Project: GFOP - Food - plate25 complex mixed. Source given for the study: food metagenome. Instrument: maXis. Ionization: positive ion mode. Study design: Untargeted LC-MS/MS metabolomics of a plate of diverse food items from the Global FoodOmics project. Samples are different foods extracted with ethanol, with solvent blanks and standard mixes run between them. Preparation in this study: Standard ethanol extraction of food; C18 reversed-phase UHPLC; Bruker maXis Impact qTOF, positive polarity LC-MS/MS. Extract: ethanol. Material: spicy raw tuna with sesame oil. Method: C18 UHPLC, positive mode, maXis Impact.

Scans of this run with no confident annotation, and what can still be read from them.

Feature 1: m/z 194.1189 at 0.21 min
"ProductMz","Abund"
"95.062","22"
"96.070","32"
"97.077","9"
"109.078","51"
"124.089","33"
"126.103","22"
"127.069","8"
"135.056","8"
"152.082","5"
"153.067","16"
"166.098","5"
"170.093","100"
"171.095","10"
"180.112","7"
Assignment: Unassigned.

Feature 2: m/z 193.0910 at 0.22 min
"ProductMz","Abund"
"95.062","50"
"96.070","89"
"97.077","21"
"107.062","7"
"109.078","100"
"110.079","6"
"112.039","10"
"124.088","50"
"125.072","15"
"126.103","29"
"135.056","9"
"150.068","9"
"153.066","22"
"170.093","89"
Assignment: No confident match or formula.

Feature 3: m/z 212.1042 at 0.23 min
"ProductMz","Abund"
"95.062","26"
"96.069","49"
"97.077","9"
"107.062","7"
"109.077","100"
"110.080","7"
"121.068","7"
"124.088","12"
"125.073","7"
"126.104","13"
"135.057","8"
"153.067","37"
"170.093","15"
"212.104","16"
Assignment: Assigned ions: 153.067 C7H9N2O2+, 109.077 C6H9N2+, 95.062 C5H7N2+. Likely N-Acetyl-3-methylhistidine, CC(=O)NC(Cc1cncn1C)C(=O)O (C9H13N3O3, [M+H]+). Likely class: Carboxylic acids and derivatives. Confidence 0.78.
Ranked candidates for C9H13N3O3 [M+H]+: N-Acetyl-3-methylhistidine, CC(=O)NC(Cc1cncn1C)C(=O)O: 78%; N-Acetyl-1-methyl-histidine, CC(=O)NC(Cc1cn(C)cn1)C(=O)O: 3%; not listed: 19%
